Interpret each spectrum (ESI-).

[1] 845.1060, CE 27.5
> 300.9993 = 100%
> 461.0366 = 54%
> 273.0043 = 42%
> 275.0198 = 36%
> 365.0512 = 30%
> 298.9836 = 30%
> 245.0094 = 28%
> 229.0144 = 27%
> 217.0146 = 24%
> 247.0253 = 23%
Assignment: Tentative composition C36H29O24-. Class: Tannins.
Peak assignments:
- 461.0366 = C20H13O13-
- 365.0512 = C16H13O10-
- 275.0198 = C13H7O7-
- 247.0253 = C12H7O6-

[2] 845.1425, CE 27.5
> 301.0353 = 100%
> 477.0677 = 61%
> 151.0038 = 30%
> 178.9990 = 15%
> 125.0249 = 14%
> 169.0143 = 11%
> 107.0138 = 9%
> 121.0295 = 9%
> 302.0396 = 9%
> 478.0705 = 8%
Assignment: Tentative composition C37H33O23-.
Peak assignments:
- 477.0677 = C21H17O13-
- 301.0353 = C15H9O7-
- 169.0143 = C7H5O5-
- 125.0249 = C6H5O3-
- 121.0295 = C7H5O2-

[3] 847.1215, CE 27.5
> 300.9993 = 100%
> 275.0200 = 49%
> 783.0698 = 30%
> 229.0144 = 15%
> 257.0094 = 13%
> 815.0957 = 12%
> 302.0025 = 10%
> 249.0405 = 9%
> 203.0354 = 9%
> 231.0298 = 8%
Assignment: Likely formula C36H32O24 ([M-H]-, ion C36H31O24-). Class: Tannins.
Peak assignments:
- 815.0957 = C35H27O23- loss of CH4O
- 783.0698 = C34H23O22- loss of C2H8O2
- 275.0200 = C13H7O7-
- 249.0405 = C12H9O6-
- 231.0298 = C12H7O5-
- 203.0354 = C11H7O4-

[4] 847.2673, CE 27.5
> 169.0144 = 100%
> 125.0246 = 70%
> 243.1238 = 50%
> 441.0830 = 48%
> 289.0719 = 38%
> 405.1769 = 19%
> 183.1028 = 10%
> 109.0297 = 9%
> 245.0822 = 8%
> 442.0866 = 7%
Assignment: Likely formula C40H48O20 ([M-H]-, ion C40H47O20-).
Peak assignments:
- 441.0830 = C22H17O10-
- 405.1769 = C18H29O10-
- 289.0719 = C15H13O6-
- 245.0822 = C14H13O4-
- 243.1238 = C12H19O5-
- 183.1028 = C10H15O3-
- 169.0144 = C7H5O5-
- 125.0246 = C6H5O3-
- 109.0297 = C6H5O2-

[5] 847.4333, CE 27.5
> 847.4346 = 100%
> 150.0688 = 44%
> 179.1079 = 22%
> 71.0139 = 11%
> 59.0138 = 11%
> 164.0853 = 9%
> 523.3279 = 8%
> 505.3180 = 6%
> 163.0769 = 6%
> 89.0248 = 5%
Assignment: Tentative composition C41H67O18-.
Peak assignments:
- 847.4346 = precursor
- 523.3279 = C29H47O8-
- 505.3180 = C29H45O7-
- 179.1079 = C11H15O2-
- 164.0853 = C10H12O2-•
- 163.0769 = C10H11O2-
- 150.0688 = C9H10O2-•
- 89.0248 = C3H5O3-
- 71.0139 = C3H3O2-
- 59.0138 = C2H3O2-

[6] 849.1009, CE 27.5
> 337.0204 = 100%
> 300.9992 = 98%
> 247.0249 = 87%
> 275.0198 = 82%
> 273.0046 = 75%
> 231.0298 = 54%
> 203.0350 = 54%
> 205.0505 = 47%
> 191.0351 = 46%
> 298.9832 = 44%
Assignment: Tentative composition C35H29O25-.
Peak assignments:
- 337.0204 = C14H9O10-
- 275.0198 = C13H7O7-
- 247.0249 = C12H7O6-
- 231.0298 = C12H7O5-
- 205.0505 = C11H9O4-
- 203.0350 = C11H7O4-
- 191.0351 = C10H7O4-

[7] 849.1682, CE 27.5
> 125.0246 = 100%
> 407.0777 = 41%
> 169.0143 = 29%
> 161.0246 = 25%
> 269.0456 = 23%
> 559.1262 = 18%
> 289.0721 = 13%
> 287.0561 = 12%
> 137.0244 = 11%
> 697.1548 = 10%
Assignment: Tentative composition C44H33O18-.
Peak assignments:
- 559.1262 = C30H23O11-
- 407.0777 = C22H15O8-
- 289.0721 = C15H13O6-
- 287.0561 = C15H11O6-
- 269.0456 = C15H9O5-
- 169.0143 = C7H5O5-
- 161.0246 = C9H5O3-
- 137.0244 = C7H5O3-
- 125.0246 = C6H5O3-

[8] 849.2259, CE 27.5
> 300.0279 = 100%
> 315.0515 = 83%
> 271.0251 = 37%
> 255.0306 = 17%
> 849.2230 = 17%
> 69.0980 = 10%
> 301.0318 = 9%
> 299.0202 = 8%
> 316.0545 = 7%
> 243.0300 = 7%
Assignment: Tentative composition C42H41O19-.
Peak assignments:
- 849.2230 = precursor
- 315.0515 = C16H11O7-
- 300.0279 = C15H8O7-•
- 243.0300 = C13H7O5-

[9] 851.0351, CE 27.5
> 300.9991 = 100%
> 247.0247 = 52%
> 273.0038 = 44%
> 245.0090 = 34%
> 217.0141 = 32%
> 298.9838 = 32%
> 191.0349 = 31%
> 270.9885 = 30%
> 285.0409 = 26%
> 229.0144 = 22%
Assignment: Tentative composition C34H24ClO24-. Class: Tannins.
Peak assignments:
- 285.0409 = C15H9O6-
- 247.0247 = C12H7O6-
- 191.0349 = C10H7O4-

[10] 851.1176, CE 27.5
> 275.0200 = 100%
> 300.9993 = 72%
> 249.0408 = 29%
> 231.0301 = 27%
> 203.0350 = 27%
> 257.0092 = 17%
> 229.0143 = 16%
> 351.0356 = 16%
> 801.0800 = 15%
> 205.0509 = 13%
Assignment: Tentative composition C35H31O25-. Class: Tannins.
Peak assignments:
- 801.0800 = C34H25O23- loss of CH6O2
- 351.0356 = C15H11O10-
- 275.0200 = C13H7O7-
- 249.0408 = C12H9O6-
- 231.0301 = C12H7O5-
- 205.0509 = C11H9O4-
- 203.0350 = C11H7O4-

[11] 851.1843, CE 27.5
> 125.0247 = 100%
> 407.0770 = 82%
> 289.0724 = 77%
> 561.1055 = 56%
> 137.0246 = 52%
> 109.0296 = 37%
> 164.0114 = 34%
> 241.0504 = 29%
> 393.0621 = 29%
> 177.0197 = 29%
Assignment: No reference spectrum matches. Formula: undetermined. By mass alone: 125.0247 C6H5O3-, 109.0296 C6H5O2-.

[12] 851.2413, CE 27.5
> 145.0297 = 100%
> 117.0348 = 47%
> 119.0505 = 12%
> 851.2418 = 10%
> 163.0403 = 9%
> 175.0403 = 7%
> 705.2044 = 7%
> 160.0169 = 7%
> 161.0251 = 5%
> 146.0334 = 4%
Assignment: [M-H]- of C42H44O19; a weak lead is COc1cc(C=CC(=O)OCC2OC(COC(=O)C=Cc3ccc(O)cc3)(OC3OC(COC(C)=O)C(O)C(O)C3O)C(OC(=O)C=Cc3ccc(O)cc3)C2O)ccc1O or something close to it.
Peak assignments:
- 851.2418 = precursor
- 705.2044 = C33H37O17- loss of C9H6O2
- 175.0403 = C10H7O3-
- 163.0403 = C9H7O3-
- 161.0251 = C9H5O3-
- 145.0297 = C9H5O2-
- 119.0505 = C8H7O-
- 117.0348 = C8H5O-

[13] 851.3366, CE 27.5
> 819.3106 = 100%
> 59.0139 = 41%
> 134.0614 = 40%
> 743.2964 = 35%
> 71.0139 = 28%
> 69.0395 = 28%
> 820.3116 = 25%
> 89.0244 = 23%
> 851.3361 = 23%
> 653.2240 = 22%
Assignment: Tentative composition C42H51N4O15-.
Peak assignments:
- 851.3361 = precursor
- 819.3106 = C41H47N4O14- loss of CH4O
- 653.2240 = C34H37O13- loss of C8H14N4O2
- 134.0614 = C8H8NO-
- 89.0244 = C3H5O3-
- 71.0139 = C3H3O2-
- 59.0139 = C2H3O2-

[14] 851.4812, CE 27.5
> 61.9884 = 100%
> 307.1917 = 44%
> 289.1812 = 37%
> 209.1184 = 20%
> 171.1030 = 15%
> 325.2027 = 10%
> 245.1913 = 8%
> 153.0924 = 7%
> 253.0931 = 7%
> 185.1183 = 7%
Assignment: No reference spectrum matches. Formula: undetermined. By mass alone: 171.1030 C9H15O3-, 153.0924 C9H13O2-.

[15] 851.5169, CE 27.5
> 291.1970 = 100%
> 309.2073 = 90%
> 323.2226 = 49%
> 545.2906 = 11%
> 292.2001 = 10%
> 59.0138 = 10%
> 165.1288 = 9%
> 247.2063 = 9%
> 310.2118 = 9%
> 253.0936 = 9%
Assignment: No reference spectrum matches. Formula: undetermined. By mass alone: 165.1288 C11H17O-, 59.0138 C2H3O2-.

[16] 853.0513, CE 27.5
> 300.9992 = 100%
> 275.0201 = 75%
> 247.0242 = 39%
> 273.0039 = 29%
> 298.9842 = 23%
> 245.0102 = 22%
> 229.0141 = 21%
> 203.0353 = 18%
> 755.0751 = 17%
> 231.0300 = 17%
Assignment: Tentative composition C34H26ClO24-. Class: Tannins.
Peak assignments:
- 755.0751 = C33H23O21- loss of CH3ClO3
- 275.0201 = C13H7O7-
- 247.0242 = C12H7O6-
- 231.0300 = C12H7O5-
- 203.0353 = C11H7O4-

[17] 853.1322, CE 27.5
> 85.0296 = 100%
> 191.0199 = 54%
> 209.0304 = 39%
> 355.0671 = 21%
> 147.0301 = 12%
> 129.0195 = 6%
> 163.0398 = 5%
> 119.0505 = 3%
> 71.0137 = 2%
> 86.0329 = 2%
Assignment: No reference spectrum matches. Formula: undetermined. By mass alone: 147.0301 C5H7O5-, 129.0195 C5H5O4-, 85.0296 C4H5O2-.

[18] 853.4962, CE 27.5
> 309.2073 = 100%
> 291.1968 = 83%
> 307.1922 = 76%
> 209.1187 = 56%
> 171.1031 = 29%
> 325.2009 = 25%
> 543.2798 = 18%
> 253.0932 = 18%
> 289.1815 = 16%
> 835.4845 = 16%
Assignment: Tentative composition C45H73O15-.
Peak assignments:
- 835.4845 = C45H71O14- loss of H2O
- 309.2073 = C18H29O4-
- 307.1922 = C18H27O4-
- 291.1968 = C18H27O3-
- 289.1815 = C18H25O3-
- 253.0932 = C9H17O8-
- 209.1187 = C12H17O3-
- 171.1031 = C9H15O3-

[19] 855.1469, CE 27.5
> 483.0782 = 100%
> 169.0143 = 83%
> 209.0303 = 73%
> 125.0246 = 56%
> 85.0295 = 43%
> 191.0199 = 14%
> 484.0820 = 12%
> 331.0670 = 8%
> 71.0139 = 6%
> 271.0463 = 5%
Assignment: Tentative composition C35H35O25-.
Peak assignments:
- 483.0782 = C20H19O14-
- 331.0670 = C13H15O10-
- 271.0463 = C11H11O8-
- 209.0303 = C6H9O8-
- 191.0199 = C6H7O7-
- 169.0143 = C7H5O5-
- 125.0246 = C6H5O3-
- 85.0295 = C4H5O2-
- 71.0139 = C3H3O2-

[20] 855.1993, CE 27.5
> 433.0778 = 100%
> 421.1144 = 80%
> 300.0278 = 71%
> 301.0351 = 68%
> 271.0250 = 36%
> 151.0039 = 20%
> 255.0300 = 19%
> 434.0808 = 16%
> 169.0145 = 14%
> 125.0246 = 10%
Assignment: Tentative composition C40H39O21-.
Peak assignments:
- 433.0778 = C20H17O11-
- 421.1144 = C20H21O10-
- 301.0351 = C15H9O7-
- 300.0278 = C15H8O7-•
- 169.0145 = C7H5O5-
- 125.0246 = C6H5O3-

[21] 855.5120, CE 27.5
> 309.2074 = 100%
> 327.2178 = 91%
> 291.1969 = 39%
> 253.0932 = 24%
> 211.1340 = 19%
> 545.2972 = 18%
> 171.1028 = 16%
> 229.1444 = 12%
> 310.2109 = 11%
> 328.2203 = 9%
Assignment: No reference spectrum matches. Formula: undetermined. By mass alone: 171.1028 C9H15O3-.

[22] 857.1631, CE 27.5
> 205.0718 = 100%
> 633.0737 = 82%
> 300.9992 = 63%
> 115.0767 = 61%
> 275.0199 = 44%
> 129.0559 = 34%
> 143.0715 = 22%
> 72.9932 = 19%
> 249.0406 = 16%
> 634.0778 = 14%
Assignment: Tentative composition C35H37O25-.
Peak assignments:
- 633.0737 = C27H21O18-
- 275.0199 = C13H7O7-
- 249.0406 = C12H9O6-
- 205.0718 = C8H13O6-
- 143.0715 = C7H11O3-
- 129.0559 = C6H9O3-
- 115.0767 = C6H11O2-
- 72.9932 = C2HO3-

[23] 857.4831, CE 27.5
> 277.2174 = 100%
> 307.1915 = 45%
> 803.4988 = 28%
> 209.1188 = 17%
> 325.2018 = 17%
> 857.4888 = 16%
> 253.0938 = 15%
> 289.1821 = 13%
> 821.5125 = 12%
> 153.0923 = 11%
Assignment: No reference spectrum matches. Formula: undetermined. By mass alone: 153.0923 C9H13O2-.

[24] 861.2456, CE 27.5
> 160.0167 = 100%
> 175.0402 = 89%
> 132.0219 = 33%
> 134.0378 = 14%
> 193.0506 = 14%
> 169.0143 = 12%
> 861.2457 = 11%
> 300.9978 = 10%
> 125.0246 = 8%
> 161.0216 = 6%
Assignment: [M-H]- of C40H46O21; a weak lead is COc1cc(C=CC(=O)OCC2OC(COC(C)=O)(OC3OC(COC(C)=O)C(OC(C)=O)C(OC(C)=O)C3O)C(OC(=O)C=Cc3ccc(O)c(OC)c3)C2O)ccc1O or something close to it. Class: Carboxylic acids and derivatives.
Peak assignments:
- 861.2457 = precursor
- 193.0506 = C10H9O4-
- 175.0402 = C10H7O3-
- 169.0143 = C7H5O5-
- 134.0378 = C8H6O2-•
- 125.0246 = C6H5O3-

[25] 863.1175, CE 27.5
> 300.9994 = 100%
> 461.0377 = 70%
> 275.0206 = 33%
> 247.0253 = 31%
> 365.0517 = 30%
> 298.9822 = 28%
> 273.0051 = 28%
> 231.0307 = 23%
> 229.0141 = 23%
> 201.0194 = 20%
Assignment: Tentative composition C36H31O25-. Class: Tannins.
Peak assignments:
- 461.0377 = C20H13O13-
- 365.0517 = C16H13O10-
- 275.0206 = C13H7O7-
- 247.0253 = C12H7O6-
- 231.0307 = C12H7O5-

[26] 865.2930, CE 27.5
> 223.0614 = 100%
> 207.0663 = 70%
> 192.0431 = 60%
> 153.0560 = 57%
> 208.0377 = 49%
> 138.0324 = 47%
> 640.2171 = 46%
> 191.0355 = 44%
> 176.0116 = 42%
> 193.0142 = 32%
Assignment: Tentative composition C44H49O18-. Class: Furanoid lignans.
Peak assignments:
- 640.2171 = C33H36O13-•
- 223.0614 = C11H11O5-
- 208.0377 = C10H8O5-•
- 207.0663 = C11H11O4-
- 193.0142 = C9H5O5-
- 192.0431 = C10H8O4-•
- 191.0355 = C10H7O4-
- 153.0560 = C8H9O3-
- 138.0324 = C7H6O3-•

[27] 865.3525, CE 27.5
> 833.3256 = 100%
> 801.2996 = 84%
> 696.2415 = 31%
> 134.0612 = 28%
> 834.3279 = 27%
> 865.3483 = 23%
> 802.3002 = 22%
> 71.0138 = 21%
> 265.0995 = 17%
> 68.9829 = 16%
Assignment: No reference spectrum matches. Formula: undetermined. Losses from the precursor: CH4O to 833.3256. By mass alone: 71.0138 C3H3O2-.

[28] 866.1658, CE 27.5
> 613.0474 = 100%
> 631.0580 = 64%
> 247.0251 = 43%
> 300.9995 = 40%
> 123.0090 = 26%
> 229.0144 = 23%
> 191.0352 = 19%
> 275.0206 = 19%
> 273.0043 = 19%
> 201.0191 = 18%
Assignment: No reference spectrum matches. Formula: undetermined.

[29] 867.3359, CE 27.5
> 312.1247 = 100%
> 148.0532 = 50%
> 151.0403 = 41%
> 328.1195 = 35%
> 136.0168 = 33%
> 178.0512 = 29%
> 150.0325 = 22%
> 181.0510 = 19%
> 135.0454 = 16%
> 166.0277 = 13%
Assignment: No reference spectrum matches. Formula: undetermined.

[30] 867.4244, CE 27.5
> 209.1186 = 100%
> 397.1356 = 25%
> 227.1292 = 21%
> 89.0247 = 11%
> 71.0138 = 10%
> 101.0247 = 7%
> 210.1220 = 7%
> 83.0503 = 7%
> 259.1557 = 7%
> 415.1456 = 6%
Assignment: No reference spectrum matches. Formula: undetermined. By mass alone: 101.0247 C4H5O3-, 89.0247 C3H5O3-, 83.0503 C5H7O-, 71.0138 C3H3O2-.

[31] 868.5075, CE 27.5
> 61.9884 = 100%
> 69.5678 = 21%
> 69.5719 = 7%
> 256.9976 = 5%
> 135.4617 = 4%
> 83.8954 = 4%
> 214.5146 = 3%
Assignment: Tentative composition C45H74NO15-.

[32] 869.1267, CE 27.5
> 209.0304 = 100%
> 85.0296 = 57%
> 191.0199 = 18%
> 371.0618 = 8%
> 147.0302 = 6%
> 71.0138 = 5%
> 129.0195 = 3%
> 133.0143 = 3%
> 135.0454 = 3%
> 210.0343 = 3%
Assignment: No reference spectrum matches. Formula: undetermined. By mass alone: 147.0302 C5H7O5-, 85.0296 C4H5O2-, 71.0138 C3H3O2-.

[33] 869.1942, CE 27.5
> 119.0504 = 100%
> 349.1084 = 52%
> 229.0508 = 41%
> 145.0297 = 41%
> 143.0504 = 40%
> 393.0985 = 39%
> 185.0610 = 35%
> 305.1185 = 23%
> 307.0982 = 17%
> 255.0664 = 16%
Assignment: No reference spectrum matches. Formula: undetermined.

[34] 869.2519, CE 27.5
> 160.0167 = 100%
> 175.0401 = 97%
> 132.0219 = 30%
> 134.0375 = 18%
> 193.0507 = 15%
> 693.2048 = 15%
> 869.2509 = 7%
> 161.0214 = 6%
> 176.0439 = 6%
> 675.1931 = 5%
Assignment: [M-H]- of C42H46O20; a weak lead is COc1cc(C=CC(=O)OCC2OC(CO)(OC3OC(CO)C(O)C(O)C3OC(=O)C=Cc3ccc(O)c(OC)c3)C(OC(=O)C=Cc3ccc(O)c(OC)c3)C2O)ccc1O or something close to it. Class: Cinnamic acids and derivatives.
Peak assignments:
- 869.2509 = precursor
- 693.2048 = C32H37O17- loss of C10H8O3
- 675.1931 = C32H35O16- loss of C10H10O4
- 193.0507 = C10H9O4-
- 175.0401 = C10H7O3-
- 134.0375 = C8H6O2-•

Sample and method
Source given for the study: Persicaria chinensis
Acquired on: Q Exactive
Study: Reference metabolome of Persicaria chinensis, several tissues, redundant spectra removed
